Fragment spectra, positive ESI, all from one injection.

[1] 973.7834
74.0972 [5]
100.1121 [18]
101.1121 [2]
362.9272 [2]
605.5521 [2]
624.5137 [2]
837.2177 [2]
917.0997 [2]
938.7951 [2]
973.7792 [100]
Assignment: By mass alone: 100.1121 C6H14N+.

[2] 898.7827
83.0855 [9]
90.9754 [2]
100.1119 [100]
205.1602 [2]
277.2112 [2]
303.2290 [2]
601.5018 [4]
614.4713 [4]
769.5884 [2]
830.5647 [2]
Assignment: By mass alone: 100.1119 C6H14N+, 83.0855 C6H11+.

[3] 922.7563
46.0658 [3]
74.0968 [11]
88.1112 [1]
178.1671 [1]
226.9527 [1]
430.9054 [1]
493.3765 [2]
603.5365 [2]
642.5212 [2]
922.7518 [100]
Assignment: By mass alone: 88.1112 C5H14N+, 74.0968 C4H12N+.

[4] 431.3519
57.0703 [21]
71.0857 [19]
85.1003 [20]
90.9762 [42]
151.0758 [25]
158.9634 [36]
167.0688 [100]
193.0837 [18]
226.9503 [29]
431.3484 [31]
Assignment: Ion formula probably C28H47O3+. This scan alone may not settle the call.

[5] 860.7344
100.1124 [4]
313.2702 [6]
339.2502 [3]
549.4863 [100] "C35H65O4+"
550.4892 [11]
575.4995 [4]
577.5150 [14]
578.5193 [3]
601.5138 [4]
843.6993 [5]
Assignment: Ion formula probably C53H98NO7+.

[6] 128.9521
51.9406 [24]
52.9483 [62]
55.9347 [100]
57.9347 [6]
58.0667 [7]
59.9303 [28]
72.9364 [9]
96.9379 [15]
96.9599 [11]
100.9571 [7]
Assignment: Likely inorganic or metal-containing ion. Estimated probability 0.80.

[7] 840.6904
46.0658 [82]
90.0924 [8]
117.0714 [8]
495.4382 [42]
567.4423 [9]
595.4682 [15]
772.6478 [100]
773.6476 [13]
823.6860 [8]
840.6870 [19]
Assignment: No confident match or formula.

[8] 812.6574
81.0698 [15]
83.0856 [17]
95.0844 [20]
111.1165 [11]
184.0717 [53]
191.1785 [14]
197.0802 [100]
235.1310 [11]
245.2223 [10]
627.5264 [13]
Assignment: By mass alone: 111.1165 C8H15+, 83.0856 C6H11+, 81.0698 C6H9+.

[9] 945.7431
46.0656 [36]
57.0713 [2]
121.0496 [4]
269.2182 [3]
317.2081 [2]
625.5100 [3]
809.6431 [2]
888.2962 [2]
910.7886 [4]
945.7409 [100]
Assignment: By mass alone: 121.0496 C4H9O4+, 46.0656 C2H8N+.

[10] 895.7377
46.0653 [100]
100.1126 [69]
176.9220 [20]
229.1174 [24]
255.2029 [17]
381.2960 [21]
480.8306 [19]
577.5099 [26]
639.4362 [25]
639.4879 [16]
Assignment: By mass alone: 46.0653 C2H8N+.

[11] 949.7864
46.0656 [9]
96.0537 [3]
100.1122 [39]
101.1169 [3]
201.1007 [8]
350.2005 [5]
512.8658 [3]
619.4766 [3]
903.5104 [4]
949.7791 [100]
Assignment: By mass alone: 100.1122 C6H14N+, 46.0656 C2H8N+.

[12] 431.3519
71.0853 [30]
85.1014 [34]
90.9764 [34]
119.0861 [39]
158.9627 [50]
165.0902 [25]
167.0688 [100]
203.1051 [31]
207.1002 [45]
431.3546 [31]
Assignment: Ion formula probably C28H47O3+.

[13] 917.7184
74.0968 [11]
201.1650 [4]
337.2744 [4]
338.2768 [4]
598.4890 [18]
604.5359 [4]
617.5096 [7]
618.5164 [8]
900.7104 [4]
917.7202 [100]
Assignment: Ion formula probably C57H98NaO7+. The call may need more than this one scan.

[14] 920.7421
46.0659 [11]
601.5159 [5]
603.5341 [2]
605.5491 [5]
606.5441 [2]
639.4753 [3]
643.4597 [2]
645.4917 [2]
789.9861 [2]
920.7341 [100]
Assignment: No confident match or formula.

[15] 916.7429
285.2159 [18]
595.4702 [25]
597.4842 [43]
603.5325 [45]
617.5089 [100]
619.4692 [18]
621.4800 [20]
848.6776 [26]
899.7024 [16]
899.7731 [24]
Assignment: Losses from the precursor: C5H8 to 848.6776.

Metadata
Organism or sample type: Homo sapiens
MS platform: 6545 Q-TOF LC/MS
Title: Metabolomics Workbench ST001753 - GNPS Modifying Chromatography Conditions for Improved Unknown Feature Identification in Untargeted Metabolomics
Tags: GNPS
